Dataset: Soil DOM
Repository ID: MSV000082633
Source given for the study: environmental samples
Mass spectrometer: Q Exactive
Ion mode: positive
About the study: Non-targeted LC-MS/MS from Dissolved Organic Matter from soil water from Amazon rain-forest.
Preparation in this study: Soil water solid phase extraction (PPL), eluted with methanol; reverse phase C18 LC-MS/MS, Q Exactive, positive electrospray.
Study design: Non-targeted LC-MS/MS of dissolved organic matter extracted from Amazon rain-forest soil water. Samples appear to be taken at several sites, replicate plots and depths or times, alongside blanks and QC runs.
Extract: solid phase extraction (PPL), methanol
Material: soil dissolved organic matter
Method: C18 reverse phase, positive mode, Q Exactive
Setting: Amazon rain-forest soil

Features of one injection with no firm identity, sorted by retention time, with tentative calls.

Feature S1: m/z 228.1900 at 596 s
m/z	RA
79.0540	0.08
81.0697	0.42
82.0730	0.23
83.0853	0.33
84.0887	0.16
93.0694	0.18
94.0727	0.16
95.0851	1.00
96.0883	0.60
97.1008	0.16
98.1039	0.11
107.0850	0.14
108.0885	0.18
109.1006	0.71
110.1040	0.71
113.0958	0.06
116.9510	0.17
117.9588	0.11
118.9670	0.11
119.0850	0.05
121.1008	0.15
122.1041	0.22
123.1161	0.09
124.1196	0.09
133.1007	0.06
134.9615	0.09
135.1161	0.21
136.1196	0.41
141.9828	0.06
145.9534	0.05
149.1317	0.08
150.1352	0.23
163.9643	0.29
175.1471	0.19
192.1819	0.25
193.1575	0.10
Not annotated.

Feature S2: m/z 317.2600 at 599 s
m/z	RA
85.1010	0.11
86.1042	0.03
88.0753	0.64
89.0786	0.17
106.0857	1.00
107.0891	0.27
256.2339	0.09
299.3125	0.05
By mass alone: 106.0857 C4H12NO2+, 88.0753 C4H10NO+, 85.1010 C6H13+.

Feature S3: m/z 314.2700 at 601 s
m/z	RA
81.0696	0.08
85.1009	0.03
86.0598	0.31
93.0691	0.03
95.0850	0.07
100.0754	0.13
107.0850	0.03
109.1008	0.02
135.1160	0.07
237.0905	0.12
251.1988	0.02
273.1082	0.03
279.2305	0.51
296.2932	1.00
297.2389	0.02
By mass alone: 100.0754 C5H10NO+, 95.0850 C7H11+, 86.0598 C4H8NO+, 81.0696 C6H9+.

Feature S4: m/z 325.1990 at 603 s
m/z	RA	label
111.0433	0.06	C6H7O2+
115.0382	0.03
153.0536	0.10	C8H9O3+
181.0483	0.06	C9H9O4+
181.1210	0.03
191.1053	0.06	C12H15O2+
209.1158	1.00	C12H17O3+
219.1001	0.03
237.1105	0.83	C13H17O4+ (loss of C5H12O)
251.1259	0.03
269.1363	0.18	C14H21O5+ (loss of C4H8)
293.1724	0.07	C17H25O4+ (loss of CH4O)
325.1987	0.04	C18H29O5+ precursor
Ion C18H29O5+, likely [M+H]+ of C18H28O5; structure open. (p = 0.84)

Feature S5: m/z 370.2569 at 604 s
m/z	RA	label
111.0435	0.02
115.0384	0.02
153.0538	0.04
181.0484	0.04	C9H9O4+
191.1055	0.03
209.1161	0.75	C12H17O3+
219.1005	0.02
237.1109	1.00
251.1263	0.02
269.1367	0.37	C14H21O5+
293.1729	0.22	C17H25O4+ (loss of C3H11NO)
325.1991	0.40	C18H29O5+ (loss of C2H7N)
Tentative composition C20H36NO5+. (p = 0.58)

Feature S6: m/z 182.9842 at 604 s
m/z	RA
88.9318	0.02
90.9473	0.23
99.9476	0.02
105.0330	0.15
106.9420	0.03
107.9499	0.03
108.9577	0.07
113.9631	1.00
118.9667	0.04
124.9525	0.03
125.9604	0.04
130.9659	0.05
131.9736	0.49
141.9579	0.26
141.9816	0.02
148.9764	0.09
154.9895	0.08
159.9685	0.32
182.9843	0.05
Probably not a sample metabolite as such: iron adduct ion, FeC5H7N2O2+. (p = 0.91)

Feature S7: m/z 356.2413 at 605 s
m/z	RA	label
111.0435	0.03
115.0382	0.02
153.0538	0.04	C8H9O3+
181.0487	0.04
191.1059	0.04
209.1162	0.76	C12H17O3+
237.1110	1.00
251.1260	0.03
269.1368	0.38	C14H21O5+ (loss of C5H13N)
293.1730	0.22	C17H25O4+ (loss of C2H9NO)
325.1992	0.43	C18H29O5+ (loss of CH5N)
Tentative composition C19H34NO5+. This ion alone may not settle the call. (p = 0.68)

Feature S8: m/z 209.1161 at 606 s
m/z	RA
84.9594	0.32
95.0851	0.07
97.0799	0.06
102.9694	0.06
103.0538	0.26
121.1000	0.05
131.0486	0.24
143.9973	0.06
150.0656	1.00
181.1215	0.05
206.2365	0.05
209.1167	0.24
Ion formula C12H17O3+; adduct and structure open. A better scan would help confirm this.

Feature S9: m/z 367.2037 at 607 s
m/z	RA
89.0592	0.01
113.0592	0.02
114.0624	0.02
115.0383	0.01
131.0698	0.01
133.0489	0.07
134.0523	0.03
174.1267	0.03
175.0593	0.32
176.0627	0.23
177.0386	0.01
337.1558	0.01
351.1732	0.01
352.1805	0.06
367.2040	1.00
By mass alone: 174.1267 C12H16N+, 113.0592 C6H9O2+.

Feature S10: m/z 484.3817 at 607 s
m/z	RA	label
83.0855	0.09	C6H11+
85.1009	0.43	C6H13+
89.0594	1.00	C4H9O2+
99.1163	0.03
117.0901	0.04
133.0853	0.66	C6H13O3+
141.1631	0.05	C10H21+
177.1118	0.20	C8H17O4+
221.1367	0.03
229.2151	0.04
273.2411	0.10
317.2066	0.03
327.1995	0.13	C14H31O8+
467.3555	0.26	C24H51O8+ (loss of NH3)
Tentatively CCCCCCCCCCOCCOCCOCCOCCOCCOCCOCCO or a related isomer (C24H50O8, [M+NH4]+). (p = 0.65).
Ranked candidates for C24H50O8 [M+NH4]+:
  CCCCCCCCCCOCCOCCOCCOCCOCCOCCOCCO: 0.65
  none of these: 0.35

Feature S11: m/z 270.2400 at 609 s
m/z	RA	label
79.0540	0.02
81.0698	0.03
93.0570	0.02
93.0695	0.03
94.0648	0.04
95.0852	0.02
105.0694	1.00	C8H9+
107.0849	0.10	C8H11+
119.0850	0.03
121.0642	0.04
121.1006	0.08	C9H13+
133.1005	0.02
134.0954	0.07	C9H12N+
135.0798	0.13	C9H11O+
135.1161	0.40	C10H15+
144.0925	0.02
148.1113	0.04
149.1319	0.08
159.1161	0.20
166.0856	0.29
177.1264	0.15
186.1268	0.02
196.1108	0.03
214.1217	0.37
252.1738	0.05
270.2425	0.07	C16H32NO2+ precursor
Tentative composition C16H32NO2+. (p = 0.74)

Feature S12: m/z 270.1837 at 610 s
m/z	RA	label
105.0694	1.00	C8H9+
166.0855	0.32
270.1841	0.20	C18H24NO+ precursor
Tentative composition C18H24NO+. (p = 0.85)

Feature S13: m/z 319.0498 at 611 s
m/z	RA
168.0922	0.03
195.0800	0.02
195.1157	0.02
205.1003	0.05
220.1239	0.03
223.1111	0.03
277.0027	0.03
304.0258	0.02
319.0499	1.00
Probably not a sample metabolite as such: calcium adduct ion, CaC14H16N2O2Cl+. (p = 0.53)

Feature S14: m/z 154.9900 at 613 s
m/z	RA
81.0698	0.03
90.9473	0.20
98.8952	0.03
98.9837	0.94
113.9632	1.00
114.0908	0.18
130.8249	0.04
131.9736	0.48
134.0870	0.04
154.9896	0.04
Likely inorganic or metal-containing ion. (p = 0.80)

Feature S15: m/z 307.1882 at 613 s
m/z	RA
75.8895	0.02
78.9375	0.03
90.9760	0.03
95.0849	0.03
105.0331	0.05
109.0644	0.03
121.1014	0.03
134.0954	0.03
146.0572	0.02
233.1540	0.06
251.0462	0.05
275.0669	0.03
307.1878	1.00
Tentative composition C18H27O4+. A better scan would help confirm this.
